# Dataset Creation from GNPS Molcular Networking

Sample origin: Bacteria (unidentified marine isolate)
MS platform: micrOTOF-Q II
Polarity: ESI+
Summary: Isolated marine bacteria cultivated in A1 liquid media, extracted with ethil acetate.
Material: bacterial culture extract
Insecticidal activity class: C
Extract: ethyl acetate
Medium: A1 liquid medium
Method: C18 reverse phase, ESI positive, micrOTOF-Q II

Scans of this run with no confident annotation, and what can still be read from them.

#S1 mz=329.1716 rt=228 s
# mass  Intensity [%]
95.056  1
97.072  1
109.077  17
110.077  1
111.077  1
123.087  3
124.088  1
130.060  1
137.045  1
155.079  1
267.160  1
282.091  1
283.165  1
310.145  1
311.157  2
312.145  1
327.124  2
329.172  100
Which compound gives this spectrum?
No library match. Ranked ion formulas (unconfirmed): C16H21N6O2+ (score 0.25, explains 67%). Losses from the precursor: H2O to 311.157. Fragments with one fitting formula: 109.077 C6H9N2+.

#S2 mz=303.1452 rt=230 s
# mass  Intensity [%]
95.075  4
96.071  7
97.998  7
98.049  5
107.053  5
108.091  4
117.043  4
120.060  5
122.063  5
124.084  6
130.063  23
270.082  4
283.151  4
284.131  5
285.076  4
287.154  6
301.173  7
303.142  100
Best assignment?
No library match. No confident formula.

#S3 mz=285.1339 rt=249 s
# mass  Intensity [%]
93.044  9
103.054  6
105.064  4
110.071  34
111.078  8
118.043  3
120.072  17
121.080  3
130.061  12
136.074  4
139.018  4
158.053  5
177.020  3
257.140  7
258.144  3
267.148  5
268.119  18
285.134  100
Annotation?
Ion formula probably C15H17N4O2+. Likely class: Carboxylic acids and derivatives. This scan alone may not settle the call.
Ranked candidates: Phe-his, NC(Cc1ccccc1)C(=O)NC(Cc1cnc[nH]1)C(=O)O as [M+H-H2O]+: 24%; CYCLO(-HIS-PHE), O=C1NC(Cc2cnc[nH]2)C(=O)NC1Cc1ccccc1 as [M+H]+: 23%; none of these: 53%
Peaks: 285.134 precursor; 257.140 C14H17N4O+ loss of CO; 130.061 C4H8N3O2+; 110.071 C5H8N3+; 105.064 C3H9N2O2+; 103.054 C8H7+; 93.044 C5H5N2+

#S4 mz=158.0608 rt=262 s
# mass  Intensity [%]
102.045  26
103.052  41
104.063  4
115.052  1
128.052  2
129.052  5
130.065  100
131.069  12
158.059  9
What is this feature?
Ion formula probably C10H8NO+. Another ion of the same compound would help confirm this.
Peaks: 158.059 precursor; 130.065 C9H8N+ loss of CO

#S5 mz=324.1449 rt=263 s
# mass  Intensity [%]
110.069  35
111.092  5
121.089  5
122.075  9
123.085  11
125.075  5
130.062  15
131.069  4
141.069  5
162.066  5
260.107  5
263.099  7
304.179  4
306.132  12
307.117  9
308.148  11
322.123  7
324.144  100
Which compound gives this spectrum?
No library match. No confident formula. Losses from the precursor: NH3 to 307.117, H2O to 306.132. Fragments with one fitting formula: 111.092 C6H11N2+.

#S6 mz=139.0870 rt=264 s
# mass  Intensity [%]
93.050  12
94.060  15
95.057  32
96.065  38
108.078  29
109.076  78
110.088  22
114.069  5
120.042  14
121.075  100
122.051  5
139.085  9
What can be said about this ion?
C7H11N2O+; most likely C7H10N2O as [M+H]+. No structure assigned. This scan alone may not settle the call.
Ranked candidates for C7H10N2O [M+H]+: 2-(3-methylpyrazin-2-yl)ethanol, Cc1nccnc1CCO: 14%; none of these: 86%
Peaks: 139.085 precursor; 121.075 C7H9N2+ loss of H2O; 109.076 C6H9N2+ loss of CH2O

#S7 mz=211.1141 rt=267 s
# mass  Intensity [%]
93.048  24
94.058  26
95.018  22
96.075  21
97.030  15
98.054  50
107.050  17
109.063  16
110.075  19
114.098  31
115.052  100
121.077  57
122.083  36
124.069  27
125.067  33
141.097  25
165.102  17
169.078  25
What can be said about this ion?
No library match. No confident formula.

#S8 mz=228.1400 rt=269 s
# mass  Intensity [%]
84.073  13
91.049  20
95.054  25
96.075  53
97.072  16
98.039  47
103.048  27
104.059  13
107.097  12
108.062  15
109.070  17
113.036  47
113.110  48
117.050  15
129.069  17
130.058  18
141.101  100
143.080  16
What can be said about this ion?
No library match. No confident formula. Fragments with one fitting formula: 103.048 C3H7N2O2+.

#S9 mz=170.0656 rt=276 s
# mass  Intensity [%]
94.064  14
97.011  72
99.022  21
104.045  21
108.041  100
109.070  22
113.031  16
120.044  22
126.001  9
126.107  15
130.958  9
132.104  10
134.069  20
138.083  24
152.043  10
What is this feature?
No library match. Ranked ion formulas (unconfirmed): C4H12NO6+ (score 0.14, explains 37%).

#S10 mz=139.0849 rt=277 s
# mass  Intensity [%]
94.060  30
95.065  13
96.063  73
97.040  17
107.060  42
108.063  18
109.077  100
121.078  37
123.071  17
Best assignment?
Ion formula probably C7H11N2O+. This scan alone may not settle the call.

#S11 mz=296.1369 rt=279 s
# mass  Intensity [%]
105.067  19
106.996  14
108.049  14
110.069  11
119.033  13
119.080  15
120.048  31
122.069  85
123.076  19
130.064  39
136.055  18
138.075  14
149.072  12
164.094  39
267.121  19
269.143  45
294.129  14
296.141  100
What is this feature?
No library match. No confident formula. Losses from the precursor: C5H8O4 to 164.094.

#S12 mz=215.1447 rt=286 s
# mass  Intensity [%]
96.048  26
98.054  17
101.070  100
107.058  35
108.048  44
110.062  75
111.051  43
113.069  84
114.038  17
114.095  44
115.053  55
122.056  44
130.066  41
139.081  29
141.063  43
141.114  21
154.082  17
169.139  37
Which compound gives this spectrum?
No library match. No confident formula. Losses from the precursor: CH2O2 to 169.139.

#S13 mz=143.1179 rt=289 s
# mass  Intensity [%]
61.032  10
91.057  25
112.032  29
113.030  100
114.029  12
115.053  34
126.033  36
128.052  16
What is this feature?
Ion formula probably C7H15N2O+. This scan alone may not settle the call. Some main peaks are unassigned, so the spectrum may be mixed.

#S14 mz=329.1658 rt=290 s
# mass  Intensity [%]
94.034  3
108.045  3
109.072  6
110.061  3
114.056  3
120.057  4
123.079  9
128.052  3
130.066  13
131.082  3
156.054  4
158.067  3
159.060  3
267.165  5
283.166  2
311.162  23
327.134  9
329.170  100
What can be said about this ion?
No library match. No confident formula. Fragments with one fitting formula: 114.056 C5H8NO2+.

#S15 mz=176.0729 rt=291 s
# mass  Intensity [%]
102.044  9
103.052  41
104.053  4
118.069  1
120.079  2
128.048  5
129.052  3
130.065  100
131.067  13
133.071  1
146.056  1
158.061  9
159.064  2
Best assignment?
C10H10NO2+; most likely C10H9NO2 as [M+H]+. No structure assigned. This scan alone may not settle the call.
Peaks: 130.065 C9H8N+ loss of CH2O2; 128.048 C9H6N+ loss of CH4O2; 103.052 C8H7+ loss of C2H3NO2

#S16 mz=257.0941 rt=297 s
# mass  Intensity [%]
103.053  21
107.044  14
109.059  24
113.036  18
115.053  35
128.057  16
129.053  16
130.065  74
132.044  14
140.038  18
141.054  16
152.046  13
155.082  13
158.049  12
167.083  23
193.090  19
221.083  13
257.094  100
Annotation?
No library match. Ranked ion formulas (unconfirmed): C11H17N2O3S+ (score 0.10, explains 83%).

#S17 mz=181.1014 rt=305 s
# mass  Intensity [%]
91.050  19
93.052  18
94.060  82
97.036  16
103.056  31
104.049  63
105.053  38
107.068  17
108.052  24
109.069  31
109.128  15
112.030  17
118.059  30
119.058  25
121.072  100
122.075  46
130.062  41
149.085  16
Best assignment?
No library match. No confident formula.

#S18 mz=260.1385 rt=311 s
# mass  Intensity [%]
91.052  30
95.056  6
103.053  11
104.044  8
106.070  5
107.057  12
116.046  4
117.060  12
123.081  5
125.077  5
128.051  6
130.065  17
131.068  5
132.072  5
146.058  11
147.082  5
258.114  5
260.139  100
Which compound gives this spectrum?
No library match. No confident formula.

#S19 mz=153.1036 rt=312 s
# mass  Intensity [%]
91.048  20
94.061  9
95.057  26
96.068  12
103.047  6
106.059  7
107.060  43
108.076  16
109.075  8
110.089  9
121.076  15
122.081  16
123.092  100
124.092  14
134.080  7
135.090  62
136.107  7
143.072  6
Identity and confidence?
C8H13N2O+; most likely C8H12N2O as [M+H]+. No structure assigned.
Peaks: 135.090 C8H11N2+ loss of H2O; 123.092 C7H11N2+ loss of CH2O; 121.076 C7H9N2+ loss of CH4O; 109.075 C6H9N2+ loss of C2H4O; 107.060 C6H7N2+ loss of C2H6O

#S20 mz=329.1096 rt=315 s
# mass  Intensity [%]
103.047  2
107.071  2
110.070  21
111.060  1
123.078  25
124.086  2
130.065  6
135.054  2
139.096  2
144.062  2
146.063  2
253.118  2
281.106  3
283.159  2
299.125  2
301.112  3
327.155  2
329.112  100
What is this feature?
Ion formula probably C15H18N2NaO5+. Another ion of the same compound would help confirm this.
Peaks: 329.112 precursor; 301.112 C14H18N2NaO4+ loss of CO; 144.062 C4H11NNaO3+; 130.065 C9H8N+; 107.071 C4H11O3+

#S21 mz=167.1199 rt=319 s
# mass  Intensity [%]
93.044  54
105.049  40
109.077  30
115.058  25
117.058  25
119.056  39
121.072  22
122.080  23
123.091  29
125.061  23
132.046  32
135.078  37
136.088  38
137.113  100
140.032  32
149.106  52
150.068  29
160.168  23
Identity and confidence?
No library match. No confident formula. Fragments with one fitting formula: 109.077 C6H9N2+.

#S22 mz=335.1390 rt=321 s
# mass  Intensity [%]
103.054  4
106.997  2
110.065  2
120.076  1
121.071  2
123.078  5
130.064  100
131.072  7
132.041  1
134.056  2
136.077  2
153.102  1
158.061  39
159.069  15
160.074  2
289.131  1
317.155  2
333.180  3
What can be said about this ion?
Ion formula probably C20H19N2O3+.
Peaks: 158.061 C10H8NO+; 130.064 C9H8N+

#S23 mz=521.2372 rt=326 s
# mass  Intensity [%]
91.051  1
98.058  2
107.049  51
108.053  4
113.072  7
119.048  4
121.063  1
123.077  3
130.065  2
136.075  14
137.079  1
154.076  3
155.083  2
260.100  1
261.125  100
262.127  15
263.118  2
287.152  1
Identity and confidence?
Composition C28H33N4O6+; not identified further. This scan alone may not settle the call.
Peaks: 136.075 C8H10NO+; 113.072 C5H9N2O+; 107.049 C7H7O+

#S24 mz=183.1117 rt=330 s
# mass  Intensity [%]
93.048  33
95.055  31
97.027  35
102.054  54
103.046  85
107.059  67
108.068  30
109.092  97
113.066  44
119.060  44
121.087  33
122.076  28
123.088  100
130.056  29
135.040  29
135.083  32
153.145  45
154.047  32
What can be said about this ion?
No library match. No confident formula. Fragments with one fitting formula: 102.054 C4H8NO2+.

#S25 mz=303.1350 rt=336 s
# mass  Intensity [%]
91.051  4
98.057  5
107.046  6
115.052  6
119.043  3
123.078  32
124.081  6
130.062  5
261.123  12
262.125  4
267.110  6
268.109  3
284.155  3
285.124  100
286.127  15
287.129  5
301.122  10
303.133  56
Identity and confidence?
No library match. Ranked ion formulas (unconfirmed): C16H19N2O4+ (score 0.83, explains 73%). Top candidate: [M+H]+ of C16H18N2O4. If C16H19N2O4+: peaks explained: 285.124 C16H17N2O3+, 267.110 C16H15N2O2+, 261.123 C14H17N2O3+, 123.078 C8H11O+, 115.052 C9H7+, 107.046 C2H7N2O3+, 91.051 C2H7N2O2+. Losses from the precursor: H2O to 285.124, C2H2O to 261.123.
